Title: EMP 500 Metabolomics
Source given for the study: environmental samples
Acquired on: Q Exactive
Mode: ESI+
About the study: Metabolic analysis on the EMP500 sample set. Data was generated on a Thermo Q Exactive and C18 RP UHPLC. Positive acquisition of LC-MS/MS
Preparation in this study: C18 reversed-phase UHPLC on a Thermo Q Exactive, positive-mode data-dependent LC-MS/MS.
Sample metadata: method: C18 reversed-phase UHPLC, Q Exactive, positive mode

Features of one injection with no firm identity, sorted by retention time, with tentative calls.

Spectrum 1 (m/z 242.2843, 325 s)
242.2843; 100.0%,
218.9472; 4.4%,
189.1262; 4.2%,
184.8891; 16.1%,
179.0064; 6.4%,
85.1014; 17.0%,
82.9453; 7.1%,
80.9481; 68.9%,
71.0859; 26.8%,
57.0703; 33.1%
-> Composition C16H36N+; not identified further.

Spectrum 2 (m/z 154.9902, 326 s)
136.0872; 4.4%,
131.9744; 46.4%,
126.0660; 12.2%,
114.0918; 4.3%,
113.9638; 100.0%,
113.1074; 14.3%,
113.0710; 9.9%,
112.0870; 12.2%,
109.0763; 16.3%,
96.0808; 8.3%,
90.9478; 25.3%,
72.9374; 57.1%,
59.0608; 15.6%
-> Likely inorganic or metal-containing ion. (p = 0.80)

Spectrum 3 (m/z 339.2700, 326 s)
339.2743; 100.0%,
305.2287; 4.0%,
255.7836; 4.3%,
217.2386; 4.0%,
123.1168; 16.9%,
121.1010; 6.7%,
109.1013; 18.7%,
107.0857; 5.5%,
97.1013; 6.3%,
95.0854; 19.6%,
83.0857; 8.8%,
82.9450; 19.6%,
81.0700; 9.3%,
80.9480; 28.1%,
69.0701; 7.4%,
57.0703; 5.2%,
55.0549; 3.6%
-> Fragments with one fitting formula: 123.1168 C9H15+, 121.1010 C9H13+, 109.1013 C8H13+, 107.0857 C8H11+, 97.1013 C7H13+, 95.0854 C7H11+, 83.0857 C6H11+, 81.0700 C6H9+, 69.0701 C5H9+, 57.0703 C4H9+, 55.0549 C4H7+.

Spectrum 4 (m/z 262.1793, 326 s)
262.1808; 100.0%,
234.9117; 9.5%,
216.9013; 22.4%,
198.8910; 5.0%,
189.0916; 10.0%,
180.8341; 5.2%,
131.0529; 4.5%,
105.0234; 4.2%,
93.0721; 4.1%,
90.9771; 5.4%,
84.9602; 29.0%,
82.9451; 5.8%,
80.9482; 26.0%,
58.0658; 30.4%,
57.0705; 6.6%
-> Ion formula probably C16H24NO2+. A better scan would help confirm this.

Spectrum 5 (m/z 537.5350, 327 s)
537.5393; 4.9% [C34H69N2O2+ (precursor)],
299.3054; 23.2% [C18H39N2O+],
283.2814; 8.1%,
282.2786; 100.0% [C18H36NO+],
281.2948; 29.0% [C18H37N2+],
80.9480; 7.1%
-> Tentatively N-[2-(hexadecanoylamino)ethyl]hexadecanamide, CCCCCCCCCCCCCCCC(=O)NCCNC(=O)CCCCCCCCCCCCCCC or a related isomer (C34H68N2O2, [M+H]+). (p = 0.68).
Structure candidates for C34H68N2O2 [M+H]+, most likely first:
- N-[2-(hexadecanoylamino)ethyl]hexadecanamide, CCCCCCCCCCCCCCCC(=O)NCCNC(=O)CCCCCCCCCCCCCCC 0.68
- none of these 0.32

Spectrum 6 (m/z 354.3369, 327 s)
319.2987; 45.6% [C22H39O+ (loss of H2O + NH3)],
308.9000; 33.1%,
301.2879; 18.1% [C22H37+ (loss of 2 H2O + NH3)],
175.1490; 16.9% [C13H19+],
135.1171; 18.4% [C10H15+],
133.1015; 19.8% [C10H13+],
123.1173; 23.6% [C9H15+],
121.1013; 21.5% [C9H13+],
111.1169; 32.4% [C8H15+],
109.1013; 38.1% [C8H13+],
107.0859; 20.3% [C8H11+],
97.1012; 75.7% [C7H13+],
95.0856; 77.7% [C7H11+],
83.0856; 68.9% [C6H11+],
82.9451; 55.6%,
81.0700; 54.2% [C6H9+],
80.9481; 100.0%,
71.0860; 23.7% [C5H11+],
69.0702; 80.6% [C5H9+],
67.0546; 33.7% [C5H7+],
57.0704; 38.1% [C4H9+],
55.0550; 28.1% [C4H7+]
-> Composition C22H44NO2+; not identified further. (p = 1.00)

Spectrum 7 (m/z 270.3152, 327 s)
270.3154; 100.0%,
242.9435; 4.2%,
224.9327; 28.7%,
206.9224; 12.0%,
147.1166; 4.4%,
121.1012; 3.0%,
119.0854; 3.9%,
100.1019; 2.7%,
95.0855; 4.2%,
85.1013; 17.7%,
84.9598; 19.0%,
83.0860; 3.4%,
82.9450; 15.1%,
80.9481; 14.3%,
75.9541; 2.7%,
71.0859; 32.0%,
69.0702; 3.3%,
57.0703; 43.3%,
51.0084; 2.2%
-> Composition C18H40N+; not identified further.

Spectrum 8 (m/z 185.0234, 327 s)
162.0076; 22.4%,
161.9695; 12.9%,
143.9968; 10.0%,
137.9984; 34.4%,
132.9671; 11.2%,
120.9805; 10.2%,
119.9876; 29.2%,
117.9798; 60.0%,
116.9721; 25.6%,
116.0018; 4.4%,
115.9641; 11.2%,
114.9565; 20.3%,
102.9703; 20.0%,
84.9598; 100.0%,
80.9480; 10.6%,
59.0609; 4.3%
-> Likely inorganic or metal-containing ion. (p = 0.80)

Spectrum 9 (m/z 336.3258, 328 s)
319.2987; 32.2% [C22H39O+ (loss of NH3)],
301.2892; 10.0% [C22H37+ (loss of H2O + NH3)],
272.8302; 6.8%,
232.0033; 6.4%,
182.9747; 7.1%,
161.1326; 8.2% [C12H17+],
135.1173; 6.9% [C10H15+],
123.1167; 14.5% [C9H15+],
121.1013; 14.3% [C9H13+],
111.1167; 10.5% [C8H15+],
109.1014; 34.5% [C8H13+],
97.1012; 9.5% [C7H13+],
95.0855; 45.2% [C7H11+],
83.0857; 24.4% [C6H11+],
82.9450; 43.7%,
81.0701; 44.1% [C6H9+],
80.9481; 100.0%,
71.0859; 8.3% [C5H11+],
69.0703; 22.2% [C5H9+],
67.0548; 9.1% [C5H7+],
57.0703; 8.3% [C4H9+],
55.0547; 8.0% [C4H7+]
-> Ion formula probably C22H42NO+. This spectrum alone may not be enough to confirm it. (p = 0.70)

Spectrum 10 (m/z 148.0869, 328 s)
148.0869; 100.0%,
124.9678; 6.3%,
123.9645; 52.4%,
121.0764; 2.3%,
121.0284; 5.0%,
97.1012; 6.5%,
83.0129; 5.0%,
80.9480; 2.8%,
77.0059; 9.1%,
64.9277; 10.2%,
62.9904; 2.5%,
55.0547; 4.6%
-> Ion formula probably C8H10N3+. A better scan would help confirm this.

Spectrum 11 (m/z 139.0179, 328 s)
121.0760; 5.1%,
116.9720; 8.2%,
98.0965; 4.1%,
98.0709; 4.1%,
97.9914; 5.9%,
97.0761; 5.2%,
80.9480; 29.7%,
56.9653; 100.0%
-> Likely inorganic or metal-containing ion. A better scan would help confirm this. (p = 0.78)

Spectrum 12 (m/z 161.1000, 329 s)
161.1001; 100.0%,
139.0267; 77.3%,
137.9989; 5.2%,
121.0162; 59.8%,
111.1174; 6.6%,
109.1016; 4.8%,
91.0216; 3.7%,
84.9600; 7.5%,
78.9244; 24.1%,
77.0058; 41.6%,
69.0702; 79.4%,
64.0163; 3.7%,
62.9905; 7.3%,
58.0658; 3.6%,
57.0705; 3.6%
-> Fragments with one fitting formula: 111.1174 C8H15+, 69.0702 C5H9+.

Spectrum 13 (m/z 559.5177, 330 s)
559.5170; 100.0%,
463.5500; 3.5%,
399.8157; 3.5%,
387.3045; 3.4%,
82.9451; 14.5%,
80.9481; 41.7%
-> Likely inorganic or metal-containing ion. A better scan would help confirm this. (p = 0.78)

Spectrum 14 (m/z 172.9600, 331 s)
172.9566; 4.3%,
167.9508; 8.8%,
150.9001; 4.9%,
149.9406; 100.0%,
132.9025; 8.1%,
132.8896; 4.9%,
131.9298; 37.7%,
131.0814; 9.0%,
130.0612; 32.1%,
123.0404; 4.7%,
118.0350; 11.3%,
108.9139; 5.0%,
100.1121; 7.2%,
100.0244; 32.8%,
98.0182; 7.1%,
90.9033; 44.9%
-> Likely inorganic or metal-containing ion. (p = 0.80)

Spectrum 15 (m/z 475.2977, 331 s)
419.2341; 20.6% [C24H36O4P+ (loss of C4H8)],
364.1773; 9.1%,
363.1722; 100.0% [C20H28O4P+],
308.1120; 7.2%,
307.1089; 74.7% [C16H20O4P+],
252.0491; 4.5%,
251.0467; 87.8% [C12H12O4P+],
82.9450; 5.9%,
80.9480; 16.5%,
57.0704; 17.9% [C4H9+]
-> Ion C28H44O4P+, likely [M+H]+ of C28H43O4P; structure open. Class: Organic phosphoric acids and derivatives. (p = 0.89).
Structure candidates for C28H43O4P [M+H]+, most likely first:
- bis(2,4-ditert-butylphenyl) hydrogen phosphate, CC(C)(C)c1ccc(OP(=O)(O)Oc2ccc(C(C)(C)C)cc2C(C)(C)C)c(C(C)(C)C)c1 0.30
- bis(2,6-ditert-butylphenyl) hydrogen phosphate, CC(C)(C)c1cccc(C(C)(C)C)c1OP(=O)(O)Oc1c(C(C)(C)C)cccc1C(C)(C)C 0.07
- CC(C)(C)CC(C)(C)c1ccc(OP(=O)(O)Oc2ccc(C(C)(C)CC(C)(C)C)cc2)cc1 0.04
- bis(3,5-ditert-butylphenyl) hydrogen phosphate, CC(C)(C)c1cc(OP(=O)(O)Oc2cc(C(C)(C)C)cc(C(C)(C)C)c2)cc(C(C)(C)C)c1 0.03
- none of these 0.56

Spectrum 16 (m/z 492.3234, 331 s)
475.2988; 14.9% [C28H44O4P+ (loss of NH3)],
420.2396; 6.0%,
419.2354; 41.9% [C24H36O4P+ (loss of C4H11N)],
364.1771; 9.2%,
363.1721; 100.0% [C20H28O4P+],
308.1131; 5.6%,
307.1090; 66.2% [C16H20O4P+],
251.0466; 41.4% [C12H12O4P+],
82.9452; 6.6%,
80.9481; 18.5%,
57.0705; 8.2% [C4H9+]
-> Tentatively bis(2,4-ditert-butylphenyl) hydrogen phosphate, CC(C)(C)c1ccc(OP(=O)(O)Oc2ccc(C(C)(C)C)cc2C(C)(C)C)c(C(C)(C)C)c1 (C28H43O4P, [M+NH4]+). Class: Organic phosphoric acids and derivatives. (p = 0.64).
Structure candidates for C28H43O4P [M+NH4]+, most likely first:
- bis(2,4-ditert-butylphenyl) hydrogen phosphate, CC(C)(C)c1ccc(OP(=O)(O)Oc2ccc(C(C)(C)C)cc2C(C)(C)C)c(C(C)(C)C)c1 0.64
- bis(2,6-ditert-butylphenyl) hydrogen phosphate, CC(C)(C)c1cccc(C(C)(C)C)c1OP(=O)(O)Oc1c(C(C)(C)C)cccc1C(C)(C)C 0.04
- bis(3,5-ditert-butylphenyl) hydrogen phosphate, CC(C)(C)c1cc(OP(=O)(O)Oc2cc(C(C)(C)C)cc(C(C)(C)C)c2)cc(C(C)(C)C)c1 0.03
- none of these 0.29

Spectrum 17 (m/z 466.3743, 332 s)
421.3522; 16.7% [C23H49O6+ (loss of CH3NO)],
239.1492; 49.6% [C10H23O6+],
177.1261; 4.1%,
177.1120; 6.7%,
133.0862; 50.6%,
89.0598; 100.0%,
85.1012; 18.4% [C6H13+],
82.9451; 22.9%,
80.9480; 73.4%,
73.0287; 58.1% [C3H5O2+],
71.0857; 25.5% [C5H11+],
57.0704; 39.1% [C4H9+]
-> Ion C24H52NO7+, likely [M+NH4]+ of C24H48O7; structure open. (p = 0.88).
Structure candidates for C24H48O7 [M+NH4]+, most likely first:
- CCCCCCCCCCCCCC(=O)OCCOCCOCCOCCOCCO 0.07
- CCCCCCCCCCCCCOCCOCCOCCOCCOCCOC=O (in silico) 0.07
- CCCCCCCCCCCCOCCOCCOCCOCCOCCOC(C)=O 0.04
- none of these 0.82

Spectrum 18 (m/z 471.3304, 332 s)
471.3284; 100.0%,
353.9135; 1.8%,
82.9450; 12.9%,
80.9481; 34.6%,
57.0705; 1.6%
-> Ion formula probably C24H48NaO7+. Another ion of the same compound would help confirm this.

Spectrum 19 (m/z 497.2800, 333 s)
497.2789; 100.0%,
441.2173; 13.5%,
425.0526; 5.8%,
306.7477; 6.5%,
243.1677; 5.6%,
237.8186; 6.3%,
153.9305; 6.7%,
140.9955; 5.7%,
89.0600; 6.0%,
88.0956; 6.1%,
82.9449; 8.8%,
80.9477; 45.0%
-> Ion formula probably C24H41N4O5S+. A better scan would help confirm this.

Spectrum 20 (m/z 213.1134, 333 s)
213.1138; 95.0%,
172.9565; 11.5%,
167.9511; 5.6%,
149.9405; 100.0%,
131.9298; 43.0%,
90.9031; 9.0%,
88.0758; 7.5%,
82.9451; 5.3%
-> Likely inorganic or metal-containing ion. (p = 0.80)

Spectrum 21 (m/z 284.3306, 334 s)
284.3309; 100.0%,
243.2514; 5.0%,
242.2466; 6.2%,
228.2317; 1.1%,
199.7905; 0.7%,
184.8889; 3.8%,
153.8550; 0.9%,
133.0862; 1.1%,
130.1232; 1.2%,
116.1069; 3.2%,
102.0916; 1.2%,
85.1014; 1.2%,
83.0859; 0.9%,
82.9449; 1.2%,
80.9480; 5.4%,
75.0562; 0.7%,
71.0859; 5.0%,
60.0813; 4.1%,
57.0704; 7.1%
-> Composition C19H42N+; not identified further.

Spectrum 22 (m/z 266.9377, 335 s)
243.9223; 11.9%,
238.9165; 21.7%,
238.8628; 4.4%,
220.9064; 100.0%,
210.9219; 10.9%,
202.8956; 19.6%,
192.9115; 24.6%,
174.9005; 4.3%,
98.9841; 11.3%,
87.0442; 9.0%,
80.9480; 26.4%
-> Likely inorganic or metal-containing ion. (p = 0.80)
